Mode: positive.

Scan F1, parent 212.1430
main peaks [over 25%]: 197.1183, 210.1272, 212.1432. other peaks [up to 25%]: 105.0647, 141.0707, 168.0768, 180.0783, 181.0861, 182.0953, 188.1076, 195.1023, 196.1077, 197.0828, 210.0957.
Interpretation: Likely formula C15H17N ([M+H]+, ion C15H18N+). RT = 4.1 min

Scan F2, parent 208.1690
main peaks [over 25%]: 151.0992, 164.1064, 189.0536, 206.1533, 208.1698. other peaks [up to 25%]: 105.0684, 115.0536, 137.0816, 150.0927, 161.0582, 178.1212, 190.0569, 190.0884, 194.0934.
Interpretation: Likely formula C13H21NO ([M+H]+, ion C13H22NO+). RT = 4.1 min

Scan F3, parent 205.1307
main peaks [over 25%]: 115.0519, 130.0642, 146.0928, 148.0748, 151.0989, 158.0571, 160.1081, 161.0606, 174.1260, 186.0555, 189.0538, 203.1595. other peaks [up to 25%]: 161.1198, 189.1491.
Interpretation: Tentative composition C10H18N2NaO+. Another ion of the same compound would help confirm this. RT = 4.1 min

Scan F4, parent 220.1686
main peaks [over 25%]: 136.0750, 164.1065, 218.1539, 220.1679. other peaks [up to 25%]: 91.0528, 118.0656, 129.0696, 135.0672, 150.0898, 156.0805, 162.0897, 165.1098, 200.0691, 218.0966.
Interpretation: Tentatively 6-Ethoxy-2,3,4-trimethyl-1,2,3,4-tetrahydroquinoline, CCOc1ccc2c(c1)C(C)CC(C)(C)N2 or a related isomer (C14H21NO, [M+H]+). Likely class: Quinolines and derivatives. RT = 4.1 min.
Peak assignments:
220.1679 C14H22NO+ precursor
164.1065 C10H14NO+ (loss of C4H8)
136.0750 C8H10NO+ (loss of C6H12)
135.0672 C8H9NO+•
118.0656 C8H8N+ (loss of C6H14O)
Candidates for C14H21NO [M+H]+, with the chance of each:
0.36 6-Ethoxy-2,3,4-trimethyl-1,2,3,4-tetrahydroquinoline, CCOc1ccc2c(c1)C(C)CC(C)(C)N2
0.03 1-ethyl-2,2,4-trimethyl-3,4-dihydroquinolin-7-ol, CCN1c2cc(O)ccc2C(C)CC1(C)C
0.03 8-ethoxy-2,2,4-trimethyl-3,4-dihydro-1H-quinoline, CCOc1cccc2c1NC(C)(C)CC2C
0.58 none of these

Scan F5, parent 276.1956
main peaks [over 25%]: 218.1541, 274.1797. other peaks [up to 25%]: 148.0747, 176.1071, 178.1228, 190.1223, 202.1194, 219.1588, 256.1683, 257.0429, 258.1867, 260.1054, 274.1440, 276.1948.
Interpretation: Likely formula C17H25NO2 ([M+H]+, ion C17H26NO2+). RT = 4.2 min.
Peak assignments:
276.1948 C17H26NO2+ precursor
218.1541 C14H20NO+ (loss of C3H6O)
190.1223 C12H16NO+ (loss of C5H10O)
178.1228 C11H16NO+ (loss of C6H10O)
176.1071 C11H14NO+ (loss of C6H12O)
148.0747 C9H10NO+ (loss of C8H16O)

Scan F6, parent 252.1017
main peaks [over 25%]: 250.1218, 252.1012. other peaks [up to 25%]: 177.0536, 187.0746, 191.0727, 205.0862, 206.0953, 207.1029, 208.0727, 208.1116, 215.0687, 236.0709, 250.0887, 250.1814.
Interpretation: Tentative composition C16H14NO2+. RT = 4.2 min

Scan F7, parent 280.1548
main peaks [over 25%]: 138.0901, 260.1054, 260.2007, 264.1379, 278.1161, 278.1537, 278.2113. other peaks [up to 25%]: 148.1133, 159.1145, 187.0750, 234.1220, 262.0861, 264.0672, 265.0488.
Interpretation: Tentative composition C15H22NO4+. This scan alone may not settle the call. Much of the strong signal is not assigned to this ion. RT = 4.3 min

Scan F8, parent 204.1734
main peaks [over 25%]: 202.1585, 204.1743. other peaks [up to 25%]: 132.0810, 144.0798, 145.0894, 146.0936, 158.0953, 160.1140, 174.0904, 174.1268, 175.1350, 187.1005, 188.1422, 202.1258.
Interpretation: Tentative composition C14H22N+. This spectrum alone may not be enough to confirm it. RT = 4.3 min

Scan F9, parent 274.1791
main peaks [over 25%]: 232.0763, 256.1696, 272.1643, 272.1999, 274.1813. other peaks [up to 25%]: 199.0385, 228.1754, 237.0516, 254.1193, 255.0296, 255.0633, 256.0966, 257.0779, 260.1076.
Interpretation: Not annotated. RT = 4.3 min

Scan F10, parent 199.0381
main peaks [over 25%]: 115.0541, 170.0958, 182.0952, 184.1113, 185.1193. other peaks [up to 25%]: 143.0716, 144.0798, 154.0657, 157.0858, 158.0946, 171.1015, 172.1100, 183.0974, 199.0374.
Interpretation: Fragments with one fitting formula: 115.0541 C9H7+. RT = 4.3 min

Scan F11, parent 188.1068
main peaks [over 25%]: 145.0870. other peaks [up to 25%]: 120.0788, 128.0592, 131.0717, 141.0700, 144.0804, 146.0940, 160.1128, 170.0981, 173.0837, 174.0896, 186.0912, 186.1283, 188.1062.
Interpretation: Tentative composition C12H14NO+. This spectrum alone may not be enough to confirm it. Much of the strong signal is not assigned to this ion. RT = 4.3 min

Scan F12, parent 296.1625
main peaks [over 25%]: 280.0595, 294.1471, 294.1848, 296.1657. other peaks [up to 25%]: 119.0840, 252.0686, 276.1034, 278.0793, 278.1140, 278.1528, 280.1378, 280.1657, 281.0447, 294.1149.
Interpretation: Mass differences fit H2O to 278.1528. RT = 4.3 min

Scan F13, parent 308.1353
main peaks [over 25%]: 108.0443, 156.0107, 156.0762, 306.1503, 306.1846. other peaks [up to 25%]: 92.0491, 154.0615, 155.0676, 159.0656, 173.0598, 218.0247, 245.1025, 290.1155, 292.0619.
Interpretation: Fragments with one fitting formula: 156.0762 C6H10N3O2+, 92.0491 C6H6N+. RT = 4.3 min

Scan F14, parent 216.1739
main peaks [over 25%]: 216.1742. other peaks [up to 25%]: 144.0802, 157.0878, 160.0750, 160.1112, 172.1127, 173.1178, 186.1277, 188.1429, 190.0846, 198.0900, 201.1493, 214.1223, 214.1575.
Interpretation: Likely formula C15H21N ([M+H]+, ion C15H22N+). RT = 4.4 min

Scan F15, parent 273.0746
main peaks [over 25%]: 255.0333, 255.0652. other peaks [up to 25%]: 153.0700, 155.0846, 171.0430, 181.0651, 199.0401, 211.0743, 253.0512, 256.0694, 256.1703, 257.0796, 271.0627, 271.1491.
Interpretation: Tentative composition C15H13O5+. RT = 4.4 min.
Peak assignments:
255.0652 C15H11O4+ (loss of H2O)
211.0743 C14H11O2+ (loss of CH2O3)
181.0651 C13H9O+ (loss of C2H4O4)
171.0430 C11H7O2+ (loss of C4H6O3)
155.0846 C12H11+ (loss of C3H2O5)
153.0700 C12H9+ (loss of C3H4O5)

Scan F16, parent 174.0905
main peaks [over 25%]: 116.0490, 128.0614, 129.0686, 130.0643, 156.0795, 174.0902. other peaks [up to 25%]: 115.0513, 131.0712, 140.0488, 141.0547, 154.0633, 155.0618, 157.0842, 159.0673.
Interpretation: Likely formula C11H11NO ([M+H]+, ion C11H12NO+). RT = 4.4 min

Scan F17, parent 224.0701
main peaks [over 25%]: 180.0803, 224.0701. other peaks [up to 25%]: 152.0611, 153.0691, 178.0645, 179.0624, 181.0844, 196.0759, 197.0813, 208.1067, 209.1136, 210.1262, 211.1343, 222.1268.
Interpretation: Likely formula C14H9NO2 ([M+H]+, ion C14H10NO2+). RT = 4.5 min.
Peak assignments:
224.0701 C14H10NO2+ precursor
196.0759 C13H10NO+ (loss of CO)
180.0803 C13H10N+ (loss of CO2)
178.0645 C13H8N+ (loss of CH2O2)
153.0691 C12H9+ (loss of C2HNO2)
152.0611 C12H8+•

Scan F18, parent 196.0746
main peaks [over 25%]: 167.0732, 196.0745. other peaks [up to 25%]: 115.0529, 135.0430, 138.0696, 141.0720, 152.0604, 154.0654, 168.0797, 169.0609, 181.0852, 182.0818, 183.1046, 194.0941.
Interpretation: Composition C13H10NO+; not identified further. RT = 4.5 min.
Peak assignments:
196.0745 C13H10NO+ precursor
168.0797 C12H10N+ (loss of CO)
167.0732 C12H9N+•
154.0654 C11H8N+ (loss of C2H2O)
Candidates, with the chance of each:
0.30 N-phenylanthranilic acid, O=C(O)c1ccccc1Nc1ccccc1 as [M+H-H2O]+
0.11 Acridone, O=c1c2ccccc2[nH]c2ccccc12 as [M+H]+
0.59 none of these

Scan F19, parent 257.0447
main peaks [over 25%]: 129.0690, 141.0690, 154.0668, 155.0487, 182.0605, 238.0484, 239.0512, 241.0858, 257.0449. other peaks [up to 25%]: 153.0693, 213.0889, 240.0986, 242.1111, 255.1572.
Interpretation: Tentative composition C14H9O5+. Much of the strong signal is not assigned to this ion. RT = 4.5 min

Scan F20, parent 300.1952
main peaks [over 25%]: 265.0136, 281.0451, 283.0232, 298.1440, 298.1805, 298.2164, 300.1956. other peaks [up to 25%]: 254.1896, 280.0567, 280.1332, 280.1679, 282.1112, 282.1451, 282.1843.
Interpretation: Tentative composition C19H26NO2+. Much of the strong signal is not assigned to this ion. RT = 4.5 min

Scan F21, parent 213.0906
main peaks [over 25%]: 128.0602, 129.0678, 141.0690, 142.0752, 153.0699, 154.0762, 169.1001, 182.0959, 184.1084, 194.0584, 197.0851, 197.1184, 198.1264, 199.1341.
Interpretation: Mass differences fit CO2 to 169.1001, C2H4O2 to 153.0699. Fragments with one fitting formula: 141.0690 C11H9+. RT = 4.5 min

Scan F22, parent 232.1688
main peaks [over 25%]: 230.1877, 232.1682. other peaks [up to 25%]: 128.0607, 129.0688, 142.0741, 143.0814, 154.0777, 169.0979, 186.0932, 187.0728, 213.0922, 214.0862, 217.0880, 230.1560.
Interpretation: Tentative composition C15H22NO+. This scan alone may not settle the call. RT = 4.5 min

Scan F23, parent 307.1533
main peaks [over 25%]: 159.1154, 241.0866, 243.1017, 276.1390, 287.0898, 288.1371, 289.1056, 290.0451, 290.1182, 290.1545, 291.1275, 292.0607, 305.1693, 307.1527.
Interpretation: Tentative composition C17H23O5+. This spectrum alone may not be enough to confirm it. RT = 4.6 min

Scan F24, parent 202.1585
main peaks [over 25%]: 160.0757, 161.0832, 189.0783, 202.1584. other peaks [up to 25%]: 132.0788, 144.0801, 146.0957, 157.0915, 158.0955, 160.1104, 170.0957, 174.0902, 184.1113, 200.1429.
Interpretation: Mass differences fit C3H6 to 160.1104, C4H8 to 146.0957. Fragments with one fitting formula: 158.0955 C11H12N+, 146.0957 C10H12N+, 144.0801 C10H10N+. RT = 4.6 min

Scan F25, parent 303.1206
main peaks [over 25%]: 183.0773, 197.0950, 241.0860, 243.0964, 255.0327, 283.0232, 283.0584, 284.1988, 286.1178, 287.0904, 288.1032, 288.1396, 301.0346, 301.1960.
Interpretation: Tentative composition C15H20NaO5+. RT = 4.6 min

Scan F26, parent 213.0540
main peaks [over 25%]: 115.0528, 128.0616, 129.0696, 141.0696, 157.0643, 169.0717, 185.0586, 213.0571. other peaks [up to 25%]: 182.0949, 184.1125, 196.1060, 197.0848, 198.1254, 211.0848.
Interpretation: Tentative composition C13H9O3+. RT = 4.6 min

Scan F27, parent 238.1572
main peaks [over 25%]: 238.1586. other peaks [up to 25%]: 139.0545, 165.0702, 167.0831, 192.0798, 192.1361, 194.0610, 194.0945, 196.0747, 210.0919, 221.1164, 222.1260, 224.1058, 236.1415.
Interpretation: Candidate ion formulas, none certain: C10H25NO3P+ (48% of fragment height). RT = 4.7 min

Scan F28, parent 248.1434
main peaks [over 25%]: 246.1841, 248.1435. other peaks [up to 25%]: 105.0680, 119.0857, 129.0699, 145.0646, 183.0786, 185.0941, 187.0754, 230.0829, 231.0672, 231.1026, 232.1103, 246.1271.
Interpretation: Fragments with one fitting formula: 129.0699 C10H9+. RT = 4.7 min

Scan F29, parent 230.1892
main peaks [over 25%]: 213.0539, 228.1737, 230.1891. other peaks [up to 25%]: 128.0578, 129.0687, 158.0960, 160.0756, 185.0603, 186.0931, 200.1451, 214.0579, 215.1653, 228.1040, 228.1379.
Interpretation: Tentative composition C16H24N+. This scan alone may not settle the call. RT = 4.7 min

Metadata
Source given for the study: food metagenome
Acquired on: maXis
Preparation in this study: Standard ethanol extraction; C18 reversed-phase UHPLC on a Bruker maXis Impact, positive-mode LC-MS/MS.
Material: black soil amendment
Extract: ethanol
Method: C18 RP-UHPLC, positive mode, maXis Impact
Title: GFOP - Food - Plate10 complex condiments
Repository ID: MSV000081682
